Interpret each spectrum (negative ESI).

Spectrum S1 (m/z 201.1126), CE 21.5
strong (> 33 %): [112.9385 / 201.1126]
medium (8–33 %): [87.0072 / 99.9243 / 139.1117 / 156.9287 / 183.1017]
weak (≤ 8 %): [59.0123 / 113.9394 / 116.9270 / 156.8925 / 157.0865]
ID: Ion formula probably C10H17O4-. The spectrum may be mixed. Elutes at 1.6 min.

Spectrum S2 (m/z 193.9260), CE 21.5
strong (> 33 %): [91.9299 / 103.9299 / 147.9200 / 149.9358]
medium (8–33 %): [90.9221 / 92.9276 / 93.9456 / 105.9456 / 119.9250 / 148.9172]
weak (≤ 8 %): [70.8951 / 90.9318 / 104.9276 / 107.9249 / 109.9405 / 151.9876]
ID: Likely inorganic or metal-containing ion. Elutes at 1.6 min.

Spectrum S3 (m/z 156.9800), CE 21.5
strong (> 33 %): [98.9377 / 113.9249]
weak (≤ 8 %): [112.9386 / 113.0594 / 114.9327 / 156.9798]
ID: Likely inorganic or metal-containing ion. Elutes at 1.6 min.

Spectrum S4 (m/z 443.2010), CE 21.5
strong (> 33 %): [147.0553 / 163.0326 [C8H7N2S-] / 397.1956 [C23H29N2O2S- (CH2O2 lost)]]
medium (8–33 %): [162.0254 / 247.0904 [C13H15N2OS-] / 295.1270 [C18H19N2S-] / 305.2121 / 311.1224 [C18H19N2OS-] / 337.1754]
weak (≤ 8 %): [51.0421 / 101.0595 / 112.9843 / 205.0445 / 236.7750 / 249.1313 / 335.1690 [C19H27O3S-] / 353.2060]
ID: Ion formula probably C24H31N2O4S-. Elutes at 1.7 min.

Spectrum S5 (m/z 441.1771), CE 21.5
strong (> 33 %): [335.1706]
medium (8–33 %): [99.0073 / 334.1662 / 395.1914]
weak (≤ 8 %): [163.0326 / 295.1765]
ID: Ion formula probably C21H29O10-. A better scan would help confirm this. The spectrum may be mixed. Elutes at 1.7 min.

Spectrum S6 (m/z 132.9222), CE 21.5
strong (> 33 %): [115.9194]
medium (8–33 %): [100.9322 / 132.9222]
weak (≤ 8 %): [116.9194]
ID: Likely inorganic or metal-containing ion. A better scan would help confirm this. Elutes at 1.7 min.

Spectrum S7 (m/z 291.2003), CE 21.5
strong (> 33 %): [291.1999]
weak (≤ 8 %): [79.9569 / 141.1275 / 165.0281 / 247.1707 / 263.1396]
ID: Ion formula probably C15H31O3S-. A better scan would help confirm this. Elutes at 1.7 min.

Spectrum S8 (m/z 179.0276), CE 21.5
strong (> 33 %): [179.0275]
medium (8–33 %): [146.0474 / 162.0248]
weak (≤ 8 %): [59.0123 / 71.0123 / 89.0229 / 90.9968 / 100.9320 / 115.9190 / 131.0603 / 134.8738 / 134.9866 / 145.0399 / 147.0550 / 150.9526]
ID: Formula: undetermined. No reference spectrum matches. The spectrum may be mixed. Elutes at 1.7 min.

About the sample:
Species: Solanum lycopersicum
Instrument: Thermo Q Exactive Plus Orbitrap
Treatment: control (no waterlogging)
Method: C30 reversed phase, negative mode
Extract: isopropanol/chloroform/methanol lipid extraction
Strain: Moneymaker
Material: roots
Project: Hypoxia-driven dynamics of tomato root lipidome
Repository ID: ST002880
